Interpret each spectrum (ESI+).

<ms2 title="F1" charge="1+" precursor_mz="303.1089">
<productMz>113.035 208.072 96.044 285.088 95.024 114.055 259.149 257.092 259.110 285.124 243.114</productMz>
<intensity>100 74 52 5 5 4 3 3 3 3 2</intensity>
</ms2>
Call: Tentative formulas, best first: C14H15N4O4+, score 0.64. The first would be C14H14N4O4 as [M+H]+. Under C14H15N4O4+: fragment formulas: 208.072 C9H10N3O3+, 113.035 C4H5N2O2+, 96.044 C5H6NO+, 95.024 C4H3N2O+. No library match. Retention 99 s.

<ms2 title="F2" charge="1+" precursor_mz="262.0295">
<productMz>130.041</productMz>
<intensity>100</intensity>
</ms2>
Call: Tentatively Emtricitabine carboxylic acid, Nc1nc(=O)n(C2CSC(C(=O)O)O2)cc1F (C8H8FN3O4S, [M+H]+). A better scan would help confirm this. Confidence 0.53. Retention 75 s.
Candidates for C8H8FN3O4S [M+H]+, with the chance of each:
  Emtricitabine carboxylic acid, Nc1nc(=O)n(C2CSC(C(=O)O)O2)cc1F, p=0.53
  not listed, p=0.47
Fragment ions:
  130.041 = C4H5FN3O+

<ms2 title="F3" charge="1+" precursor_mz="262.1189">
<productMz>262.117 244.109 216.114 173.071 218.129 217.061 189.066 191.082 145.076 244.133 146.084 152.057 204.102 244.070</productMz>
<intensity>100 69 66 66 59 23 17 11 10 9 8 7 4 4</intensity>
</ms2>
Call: C13H16N3O3+; most likely C13H15N3O3 as [M+H]+. No structure assigned. Confidence 0.80. Retention 136 s.
Fragment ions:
  262.117 = C13H16N3O3+ (precursor)
  218.129 = C12H16N3O+
  217.061 = C11H9N2O3+
  216.114 = C12H14N3O+
  204.102 = C12H14NO2+
  191.082 = C10H11N2O2+
  189.066 = C10H9N2O2+
  173.071 = C10H9N2O+
  146.084 = C9H10N2+•
  145.076 = C9H9N2+

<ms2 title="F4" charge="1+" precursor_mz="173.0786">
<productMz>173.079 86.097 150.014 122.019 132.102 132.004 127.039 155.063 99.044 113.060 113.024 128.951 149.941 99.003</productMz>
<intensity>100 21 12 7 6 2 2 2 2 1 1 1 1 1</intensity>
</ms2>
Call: By mass alone: 127.039 C6H7O3+, 113.024 C5H5O3+, 99.044 C5H7O2+. No confident formula. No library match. Retention 61 s.

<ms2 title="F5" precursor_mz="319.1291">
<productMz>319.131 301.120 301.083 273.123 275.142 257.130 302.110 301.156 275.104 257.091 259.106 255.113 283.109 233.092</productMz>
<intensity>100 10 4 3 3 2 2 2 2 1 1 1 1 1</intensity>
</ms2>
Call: Neutral losses: 2 H2O to 283.109, CH2O2 to 273.123, CH2O2 + H2O to 255.113. No confident formula. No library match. Retention 140 s.

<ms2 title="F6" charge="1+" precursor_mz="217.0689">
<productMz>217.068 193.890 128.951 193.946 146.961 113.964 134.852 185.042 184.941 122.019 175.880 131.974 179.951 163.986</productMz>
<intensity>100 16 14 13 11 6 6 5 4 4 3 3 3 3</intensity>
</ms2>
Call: Neutral losses: CH4O to 185.042. No confident formula. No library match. Retention 46 s.

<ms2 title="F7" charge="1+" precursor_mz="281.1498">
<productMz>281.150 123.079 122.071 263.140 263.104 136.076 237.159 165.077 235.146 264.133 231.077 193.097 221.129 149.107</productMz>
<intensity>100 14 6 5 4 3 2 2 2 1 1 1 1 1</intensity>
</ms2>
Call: Ion formula probably C14H21N2O4+. A better scan would help confirm this. Retention 136 s.

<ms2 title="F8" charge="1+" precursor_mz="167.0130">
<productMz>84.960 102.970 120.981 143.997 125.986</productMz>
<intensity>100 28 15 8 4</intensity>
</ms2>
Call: Likely inorganic or metal-containing ion. Confidence 0.80. Retention 35 s.

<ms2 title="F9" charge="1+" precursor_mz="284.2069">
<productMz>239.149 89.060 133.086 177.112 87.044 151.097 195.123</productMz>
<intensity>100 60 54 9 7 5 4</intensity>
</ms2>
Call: Tentatively 3,6,9,12,15-Pentaoxaheptadecan-1-ol, CCOCCOCCOCCOCCOCCO (C12H26O6, [M+NH4]+). Likely class: Organooxygen compounds. Confidence 0.55. Retention 142 s.
Candidates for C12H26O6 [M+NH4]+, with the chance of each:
  3,6,9,12,15-Pentaoxaheptadecan-1-ol, CCOCCOCCOCCOCCOCCO, p=0.55
  not listed, p=0.45
Fragment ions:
  239.149 = C10H23O6+
  195.123 = C8H19O5+
  151.097 = C6H15O4+
  89.060 = C4H9O2+
  87.044 = C4H7O2+

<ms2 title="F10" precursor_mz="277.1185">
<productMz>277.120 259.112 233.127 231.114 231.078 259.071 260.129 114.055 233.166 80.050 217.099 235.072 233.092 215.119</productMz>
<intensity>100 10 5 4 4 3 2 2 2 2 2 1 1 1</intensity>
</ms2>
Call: Neutral losses: C3H6 to 235.072. By mass alone: 114.055 C5H8NO2+, 80.050 C5H6N+. No confident formula. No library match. Retention 133 s.

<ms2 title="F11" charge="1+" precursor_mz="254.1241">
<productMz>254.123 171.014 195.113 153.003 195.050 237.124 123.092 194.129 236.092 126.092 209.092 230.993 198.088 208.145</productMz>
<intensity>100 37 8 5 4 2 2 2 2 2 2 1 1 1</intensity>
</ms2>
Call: Neutral losses: C3H9N to 195.050. No confident formula. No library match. Retention 63 s.

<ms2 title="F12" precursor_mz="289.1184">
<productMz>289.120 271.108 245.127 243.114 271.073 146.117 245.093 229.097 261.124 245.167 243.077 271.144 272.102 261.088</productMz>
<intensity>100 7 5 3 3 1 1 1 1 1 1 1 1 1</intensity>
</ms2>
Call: C15H17N2O4+; most likely C15H16N2O4 as [M+H]+. No structure assigned. Retention 138 s.

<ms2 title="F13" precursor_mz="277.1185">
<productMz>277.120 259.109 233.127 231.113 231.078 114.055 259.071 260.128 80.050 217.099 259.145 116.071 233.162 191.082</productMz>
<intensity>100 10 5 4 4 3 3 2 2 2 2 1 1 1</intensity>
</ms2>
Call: Ion formula C14H17N2O4+; adduct and structure open. A better scan would help confirm this. Retention 138 s.

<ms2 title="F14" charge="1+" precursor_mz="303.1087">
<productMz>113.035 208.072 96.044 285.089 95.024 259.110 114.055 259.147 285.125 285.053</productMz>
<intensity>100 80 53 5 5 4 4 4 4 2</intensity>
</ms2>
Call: Tentative formulas, best first: C14H15N4O4+, score 0.62. The first would be C14H14N4O4 as [M+H]+. Under C14H15N4O4+: peaks explained: 208.072 C9H10N3O3+, 113.035 C4H5N2O2+, 96.044 C5H6NO+, 95.024 C4H3N2O+. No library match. Retention 87 s.

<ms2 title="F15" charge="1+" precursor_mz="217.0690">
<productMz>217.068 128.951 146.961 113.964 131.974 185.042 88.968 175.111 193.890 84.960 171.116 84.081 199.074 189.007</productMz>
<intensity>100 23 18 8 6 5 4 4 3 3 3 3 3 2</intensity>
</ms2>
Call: Neutral losses: CH4O to 185.042. No confident formula. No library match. Retention 51 s.

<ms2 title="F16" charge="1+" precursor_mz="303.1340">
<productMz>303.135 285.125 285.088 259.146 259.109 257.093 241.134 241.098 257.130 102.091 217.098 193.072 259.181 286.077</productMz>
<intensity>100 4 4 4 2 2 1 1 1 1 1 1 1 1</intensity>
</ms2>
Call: Ion formula C16H19N2O4+; adduct and structure open. A better scan would help confirm this. Retention 143 s.

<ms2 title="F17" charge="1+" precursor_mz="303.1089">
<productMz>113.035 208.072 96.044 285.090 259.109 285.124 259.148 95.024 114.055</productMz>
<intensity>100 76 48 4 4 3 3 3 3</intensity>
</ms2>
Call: Tentative formulas, best first: C14H15N4O4+, score 0.75. The first would be C14H14N4O4 as [M+H]+. Under C14H15N4O4+: main product ions: 208.072 C9H10N3O3+, 113.035 C4H5N2O2+, 96.044 C5H6NO+. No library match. Retention 93 s.

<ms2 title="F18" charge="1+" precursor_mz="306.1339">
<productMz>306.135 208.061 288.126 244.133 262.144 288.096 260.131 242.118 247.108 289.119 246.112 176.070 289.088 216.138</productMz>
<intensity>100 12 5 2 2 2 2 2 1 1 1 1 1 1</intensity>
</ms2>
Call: C16H20NO5+; most likely C16H19NO5 as [M+H]+. No structure assigned. Confidence 0.73. Retention 104 s.
Candidates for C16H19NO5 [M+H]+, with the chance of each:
  CCCCC1(O)CC(=O)OCc2c1cc1n(c2=O)CCC1=O, p=0.18
  not listed, p=0.82
Fragment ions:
  306.135 = C16H20NO5+ (precursor)
  262.144 = C15H20NO3+
  246.112 = C14H16NO3+
  244.133 = C15H18NO2+
  242.118 = C15H16NO2+
  216.138 = C14H18NO+
  208.061 = C10H10NO4+
  176.070 = C10H10NO2+

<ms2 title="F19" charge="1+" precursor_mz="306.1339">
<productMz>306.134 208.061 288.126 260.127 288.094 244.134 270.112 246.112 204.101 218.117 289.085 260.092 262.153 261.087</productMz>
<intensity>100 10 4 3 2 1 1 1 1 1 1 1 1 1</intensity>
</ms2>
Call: C16H20NO5+; most likely C16H19NO5 as [M+H]+. No structure assigned. Confidence 0.72. Retention 92 s.
Candidates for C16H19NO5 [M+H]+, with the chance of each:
  CCCCC1(O)CC(=O)OCc2c1cc1n(c2=O)CCC1=O, p=0.17
  not listed, p=0.83
Fragment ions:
  306.134 = C16H20NO5+ (precursor)
  270.112 = C16H16NO3+
  260.092 = C14H14NO4+
  246.112 = C14H16NO3+
  244.134 = C15H18NO2+
  218.117 = C13H16NO2+
  208.061 = C10H10NO4+
  204.101 = C12H14NO2+

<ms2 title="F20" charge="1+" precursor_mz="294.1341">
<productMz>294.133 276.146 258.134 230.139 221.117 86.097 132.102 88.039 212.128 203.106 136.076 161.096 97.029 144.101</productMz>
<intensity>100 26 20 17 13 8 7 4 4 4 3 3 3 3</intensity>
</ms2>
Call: Ion formula C15H20NO5+; adduct and structure open. A better scan would help confirm this. Retention 67 s.

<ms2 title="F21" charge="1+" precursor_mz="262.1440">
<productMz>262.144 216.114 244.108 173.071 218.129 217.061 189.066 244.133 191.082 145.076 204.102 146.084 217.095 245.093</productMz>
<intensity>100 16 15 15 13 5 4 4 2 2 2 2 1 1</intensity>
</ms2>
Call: Ion formula probably C15H20NO3+. Retention 132 s.

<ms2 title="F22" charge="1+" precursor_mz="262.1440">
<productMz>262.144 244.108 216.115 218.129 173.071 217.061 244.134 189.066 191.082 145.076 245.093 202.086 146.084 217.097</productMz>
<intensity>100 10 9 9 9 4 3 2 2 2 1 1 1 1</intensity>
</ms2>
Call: Ion formula probably C15H20NO3+. Retention 120 s.

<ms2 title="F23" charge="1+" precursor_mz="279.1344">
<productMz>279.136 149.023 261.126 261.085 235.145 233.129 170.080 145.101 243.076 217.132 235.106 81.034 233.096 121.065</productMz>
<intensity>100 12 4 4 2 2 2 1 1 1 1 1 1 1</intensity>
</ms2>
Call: Neutral losses: CO2 to 235.145, CH2O2 to 233.129. By mass alone: 145.101 C11H13+, 121.065 C8H9O+, 81.034 C5H5O+. No confident formula. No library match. Retention 82 s.

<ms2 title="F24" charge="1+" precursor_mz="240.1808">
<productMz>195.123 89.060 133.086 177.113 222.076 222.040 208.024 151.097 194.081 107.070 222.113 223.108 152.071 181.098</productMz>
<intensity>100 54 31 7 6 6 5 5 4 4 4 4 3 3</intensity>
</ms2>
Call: Tentatively 3,6,9,12-Tetraoxatetradecan-1-ol, CCOCCOCCOCCOCCO (C10H22O5, [M+NH4]+). A better scan would help confirm this. Confidence 0.68. Retention 89 s.
Candidates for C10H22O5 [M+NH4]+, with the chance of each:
  3,6,9,12-Tetraoxatetradecan-1-ol, CCOCCOCCOCCOCCO, p=0.68
  not listed, p=0.32
Fragment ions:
  195.123 = C8H19O5+
  177.113 = C8H17O4+
  151.097 = C6H15O4+
  107.070 = C4H11O3+
  89.060 = C4H9O2+

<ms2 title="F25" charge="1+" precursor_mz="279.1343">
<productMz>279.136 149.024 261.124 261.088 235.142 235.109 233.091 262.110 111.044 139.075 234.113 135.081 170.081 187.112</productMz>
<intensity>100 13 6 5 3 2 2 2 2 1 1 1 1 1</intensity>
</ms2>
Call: Neutral losses: H2O to 261.124, CH3NO to 234.113, C2H6O to 233.091. By mass alone: 170.081 C8H12NO3+, 111.044 C6H7O2+. No confident formula. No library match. Retention 76 s.

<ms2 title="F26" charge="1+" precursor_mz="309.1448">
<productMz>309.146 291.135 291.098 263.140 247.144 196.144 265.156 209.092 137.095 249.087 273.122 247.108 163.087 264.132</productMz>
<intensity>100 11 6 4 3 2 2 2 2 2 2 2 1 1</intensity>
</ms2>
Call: Ion formula probably C15H21N2O5+. A better scan would help confirm this. Retention 128 s.

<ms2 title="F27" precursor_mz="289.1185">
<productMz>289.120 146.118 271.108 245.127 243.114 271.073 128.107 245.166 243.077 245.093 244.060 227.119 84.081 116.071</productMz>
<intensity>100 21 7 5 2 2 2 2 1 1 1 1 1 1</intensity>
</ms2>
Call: C15H17N2O4+; most likely C15H16N2O4 as [M+H]+. No structure assigned. Retention 131 s.

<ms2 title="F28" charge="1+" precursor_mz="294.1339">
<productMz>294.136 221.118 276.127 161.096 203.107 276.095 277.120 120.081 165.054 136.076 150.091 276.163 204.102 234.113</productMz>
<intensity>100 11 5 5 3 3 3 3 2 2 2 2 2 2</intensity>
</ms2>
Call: Neutral losses: C2H4O2 to 234.113. By mass alone: 150.091 C9H12NO+, 136.076 C8H10NO+, 120.081 C8H10N+. No confident formula. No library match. Retention 86 s.

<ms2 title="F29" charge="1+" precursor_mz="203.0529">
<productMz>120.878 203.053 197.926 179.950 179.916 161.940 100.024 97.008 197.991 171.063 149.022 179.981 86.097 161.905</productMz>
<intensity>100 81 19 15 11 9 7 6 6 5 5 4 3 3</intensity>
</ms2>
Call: Ion formula probably C6H12NaO6+. This spectrum alone may not be enough to confirm it. Some main peaks are unassigned, so the spectrum may be mixed. Retention 45 s.

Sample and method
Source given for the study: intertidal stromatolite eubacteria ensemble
Instrument: Q Exactive
Material: pool water (dissolved organic matter)
Method: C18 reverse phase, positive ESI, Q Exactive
Site: S4
Setting: stromatolite barrage pool
Study: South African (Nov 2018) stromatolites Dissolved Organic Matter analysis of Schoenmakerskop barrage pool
